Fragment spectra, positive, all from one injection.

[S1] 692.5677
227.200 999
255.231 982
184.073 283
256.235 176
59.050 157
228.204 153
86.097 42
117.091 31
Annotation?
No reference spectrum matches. No formula scored well. Low-mass fragments fit 59.050 C3H7O+. Retention time: 3098 s.

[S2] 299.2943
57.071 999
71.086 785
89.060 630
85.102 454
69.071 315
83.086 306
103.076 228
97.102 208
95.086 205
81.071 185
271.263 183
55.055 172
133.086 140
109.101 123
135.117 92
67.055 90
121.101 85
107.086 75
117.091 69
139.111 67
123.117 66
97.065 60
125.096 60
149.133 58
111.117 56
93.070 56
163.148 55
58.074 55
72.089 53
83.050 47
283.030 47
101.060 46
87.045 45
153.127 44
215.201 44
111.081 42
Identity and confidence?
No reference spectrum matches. No formula scored well. Low-mass fragments fit 111.117 C8H15+, 103.076 C5H11O2+, 97.102 C7H13+, 97.065 C6H9O+, 95.086 C7H11+, 93.070 C7H9+, 89.060 C4H9O2+, 85.102 C6H13+, 83.086 C6H11+, 81.071 C6H9+, 71.086 C5H11+, 69.071 C5H9+, 67.055 C5H7+, 57.071 C4H9+, 55.055 C4H7+. Retention time: 3097 s.

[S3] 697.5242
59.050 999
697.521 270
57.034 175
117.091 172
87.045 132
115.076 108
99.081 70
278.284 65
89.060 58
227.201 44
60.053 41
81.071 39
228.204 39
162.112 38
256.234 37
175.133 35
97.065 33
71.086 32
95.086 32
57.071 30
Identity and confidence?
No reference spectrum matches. No formula scored well. Low-mass fragments fit 117.091 C6H13O2+, 115.076 C6H11O2+, 99.081 C6H11O+, 89.060 C4H9O2+, 87.045 C4H7O2+, 59.050 C3H7O+, 57.034 C3H5O+. Retention time: 3094 s.

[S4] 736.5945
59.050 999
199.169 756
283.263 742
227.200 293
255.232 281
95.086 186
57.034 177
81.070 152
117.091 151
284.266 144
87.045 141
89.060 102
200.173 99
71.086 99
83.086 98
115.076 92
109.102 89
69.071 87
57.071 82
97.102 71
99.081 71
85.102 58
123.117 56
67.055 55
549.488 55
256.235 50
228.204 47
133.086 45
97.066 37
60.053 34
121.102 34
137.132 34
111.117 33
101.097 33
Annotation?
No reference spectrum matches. No formula scored well. Low-mass fragments fit 123.117 C9H15+, 117.091 C6H13O2+, 115.076 C6H11O2+, 109.102 C8H13+, 99.081 C6H11O+, 97.102 C7H13+, 95.086 C7H11+, 89.060 C4H9O2+, 87.045 C4H7O2+, 85.102 C6H13+, 83.086 C6H11+, 81.070 C6H9+, 71.086 C5H11+, 69.071 C5H9+, 67.055 C5H7+, 59.050 C3H7O+, 57.071 C4H9+, 57.034 C3H5O+. Retention time: 3093 s.

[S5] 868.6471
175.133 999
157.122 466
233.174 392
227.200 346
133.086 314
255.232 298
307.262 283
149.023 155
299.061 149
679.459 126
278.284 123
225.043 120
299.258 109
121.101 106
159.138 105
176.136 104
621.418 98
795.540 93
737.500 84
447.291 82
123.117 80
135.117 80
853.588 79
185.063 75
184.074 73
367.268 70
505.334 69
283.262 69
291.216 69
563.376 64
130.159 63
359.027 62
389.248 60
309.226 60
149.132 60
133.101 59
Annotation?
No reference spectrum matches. No formula scored well. Low-mass fragments fit 149.132 C11H17+, 135.117 C10H15+, 123.117 C9H15+, 121.101 C9H13+. Retention time: 3102 s.

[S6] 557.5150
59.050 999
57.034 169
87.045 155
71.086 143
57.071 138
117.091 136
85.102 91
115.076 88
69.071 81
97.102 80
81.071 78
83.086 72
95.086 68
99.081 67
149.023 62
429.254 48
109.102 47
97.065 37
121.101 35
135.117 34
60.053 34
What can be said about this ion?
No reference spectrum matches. No formula scored well. Low-mass fragments fit 117.091 C6H13O2+, 115.076 C6H11O2+, 99.081 C6H11O+, 97.102 C7H13+, 95.086 C7H11+, 87.045 C4H7O2+, 85.102 C6H13+, 83.086 C6H11+, 81.071 C6H9+, 71.086 C5H11+, 69.071 C5H9+, 59.050 C3H7O+, 57.071 C4H9+, 57.034 C3H5O+. Retention time: 3093 s.

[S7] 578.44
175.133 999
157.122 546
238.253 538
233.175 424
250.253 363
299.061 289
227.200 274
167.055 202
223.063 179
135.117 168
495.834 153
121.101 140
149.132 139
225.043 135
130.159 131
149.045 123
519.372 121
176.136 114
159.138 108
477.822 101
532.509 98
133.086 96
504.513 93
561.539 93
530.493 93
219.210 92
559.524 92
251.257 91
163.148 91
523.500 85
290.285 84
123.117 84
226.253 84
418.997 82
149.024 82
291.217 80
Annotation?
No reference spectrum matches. No formula scored well. Low-mass fragments fit 163.148 C12H19+, 135.117 C10H15+, 130.159 C8H20N+, 123.117 C9H15+, 121.101 C9H13+. Retention time: 3105 s.

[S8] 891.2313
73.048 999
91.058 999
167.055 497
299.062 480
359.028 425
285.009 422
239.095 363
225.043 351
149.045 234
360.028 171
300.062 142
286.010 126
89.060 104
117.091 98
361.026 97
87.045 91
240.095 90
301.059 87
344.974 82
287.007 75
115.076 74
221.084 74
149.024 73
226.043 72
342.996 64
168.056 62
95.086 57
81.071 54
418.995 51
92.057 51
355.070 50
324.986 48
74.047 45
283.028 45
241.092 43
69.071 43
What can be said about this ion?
Likely siloxane background ion. Retention time: 3108 s.

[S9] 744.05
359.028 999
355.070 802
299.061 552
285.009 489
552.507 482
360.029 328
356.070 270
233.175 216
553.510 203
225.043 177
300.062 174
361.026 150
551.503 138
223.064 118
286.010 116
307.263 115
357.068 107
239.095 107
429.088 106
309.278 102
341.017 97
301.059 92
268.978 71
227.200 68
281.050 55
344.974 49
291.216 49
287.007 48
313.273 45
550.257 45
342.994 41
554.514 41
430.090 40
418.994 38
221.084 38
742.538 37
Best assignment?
Likely siloxane background ion. Retention time: 3106 s.

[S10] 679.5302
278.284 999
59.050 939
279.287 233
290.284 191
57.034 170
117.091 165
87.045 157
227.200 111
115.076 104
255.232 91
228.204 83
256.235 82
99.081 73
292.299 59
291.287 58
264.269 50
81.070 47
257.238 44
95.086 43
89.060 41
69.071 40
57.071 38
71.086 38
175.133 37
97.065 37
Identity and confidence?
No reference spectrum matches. No formula scored well. Low-mass fragments fit 117.091 C6H13O2+, 115.076 C6H11O2+, 99.081 C6H11O+, 87.045 C4H7O2+, 59.050 C3H7O+, 57.034 C3H5O+. Retention time: 3101 s.

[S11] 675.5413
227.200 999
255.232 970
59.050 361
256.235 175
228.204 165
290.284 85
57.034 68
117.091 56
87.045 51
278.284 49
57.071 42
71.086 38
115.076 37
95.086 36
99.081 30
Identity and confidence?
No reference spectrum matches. No formula scored well. Low-mass fragments fit 87.045 C4H7O2+, 59.050 C3H7O+, 57.034 C3H5O+. Retention time: 3100 s.

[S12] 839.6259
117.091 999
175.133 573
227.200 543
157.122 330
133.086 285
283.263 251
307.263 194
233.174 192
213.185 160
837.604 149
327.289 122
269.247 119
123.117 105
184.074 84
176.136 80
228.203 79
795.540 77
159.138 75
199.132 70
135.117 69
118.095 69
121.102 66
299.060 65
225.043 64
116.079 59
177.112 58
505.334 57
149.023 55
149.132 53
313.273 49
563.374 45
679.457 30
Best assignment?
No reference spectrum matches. No formula scored well. Low-mass fragments fit 135.117 C10H15+, 123.117 C9H15+, 121.102 C9H13+. Retention time: 3098 s.

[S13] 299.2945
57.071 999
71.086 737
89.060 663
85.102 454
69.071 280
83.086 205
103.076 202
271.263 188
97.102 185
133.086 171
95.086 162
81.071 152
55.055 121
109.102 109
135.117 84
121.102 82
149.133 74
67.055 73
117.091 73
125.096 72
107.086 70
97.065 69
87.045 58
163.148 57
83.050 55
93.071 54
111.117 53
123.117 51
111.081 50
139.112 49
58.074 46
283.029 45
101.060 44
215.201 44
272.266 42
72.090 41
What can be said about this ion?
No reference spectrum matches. No formula scored well. Low-mass fragments fit 117.091 C6H13O2+, 111.117 C8H15+, 103.076 C5H11O2+, 97.102 C7H13+, 97.065 C6H9O+, 95.086 C7H11+, 93.071 C7H9+, 89.060 C4H9O2+, 87.045 C4H7O2+, 85.102 C6H13+, 83.086 C6H11+, 83.050 C5H7O+, 81.071 C6H9+, 71.086 C5H11+, 69.071 C5H9+, 67.055 C5H7+, 57.071 C4H9+, 55.055 C4H7+. Retention time: 3108 s.

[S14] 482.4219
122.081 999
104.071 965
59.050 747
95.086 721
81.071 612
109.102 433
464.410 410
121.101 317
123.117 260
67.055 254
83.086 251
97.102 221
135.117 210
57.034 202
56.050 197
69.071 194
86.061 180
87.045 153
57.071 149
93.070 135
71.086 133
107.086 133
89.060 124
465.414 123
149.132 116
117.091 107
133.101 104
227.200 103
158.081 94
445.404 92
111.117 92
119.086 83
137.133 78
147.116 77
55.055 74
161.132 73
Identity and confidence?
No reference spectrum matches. No formula scored well. Low-mass fragments fit 149.132 C11H17+, 137.133 C10H17+, 135.117 C10H15+, 123.117 C9H15+, 122.081 C4H12NO3+, 121.101 C9H13+, 119.086 C9H11+, 117.091 C6H13O2+, 111.117 C8H15+, 109.102 C8H13+, 107.086 C8H11+, 104.071 C4H10NO2+, 97.102 C7H13+, 95.086 C7H11+, 93.070 C7H9+, 89.060 C4H9O2+, 87.045 C4H7O2+, 86.061 C4H8NO+, 83.086 C6H11+, 81.071 C6H9+, 71.086 C5H11+, 69.071 C5H9+, 67.055 C5H7+, 59.050 C3H7O+, 57.071 C4H9+, 57.034 C3H5O+, 56.050 C3H6N+, 55.055 C4H7+. Retention time: 3108 s.

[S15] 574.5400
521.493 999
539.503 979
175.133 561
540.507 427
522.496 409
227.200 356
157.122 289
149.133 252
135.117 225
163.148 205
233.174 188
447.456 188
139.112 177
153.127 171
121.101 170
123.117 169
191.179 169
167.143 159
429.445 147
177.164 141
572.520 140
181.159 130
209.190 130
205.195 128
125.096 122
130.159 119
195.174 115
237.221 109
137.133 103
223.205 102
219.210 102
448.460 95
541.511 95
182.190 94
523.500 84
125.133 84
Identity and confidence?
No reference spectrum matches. No formula scored well. Low-mass fragments fit 163.148 C12H19+, 149.133 C11H17+, 137.133 C10H17+, 135.117 C10H15+, 130.159 C8H20N+, 125.133 C9H17+, 123.117 C9H15+, 121.101 C9H13+. Retention time: 3095 s.

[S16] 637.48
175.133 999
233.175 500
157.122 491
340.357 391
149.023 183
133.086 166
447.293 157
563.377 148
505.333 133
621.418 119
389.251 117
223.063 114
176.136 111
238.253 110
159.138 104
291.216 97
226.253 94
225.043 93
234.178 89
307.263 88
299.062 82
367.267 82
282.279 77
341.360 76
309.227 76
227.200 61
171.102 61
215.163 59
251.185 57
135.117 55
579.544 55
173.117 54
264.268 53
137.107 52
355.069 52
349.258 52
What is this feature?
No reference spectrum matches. No formula scored well. Low-mass fragments fit 171.102 C9H15O3+, 135.117 C10H15+. Retention time: 3110 s.

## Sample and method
Species: Theonella swinhoei
Acquired on: Q Exactive
Preparation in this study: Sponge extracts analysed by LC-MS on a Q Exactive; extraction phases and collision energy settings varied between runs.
Study design: Extracts of Theonella swinhoei (white chemotype) sponges from Israel and Japan were analysed by LC-MS to study production of theonellamide peptides. Runs cover whole sponge, separated cell fractions and different extraction or acquisition settings.
Study: Theonella swinhoei (white chemotype)
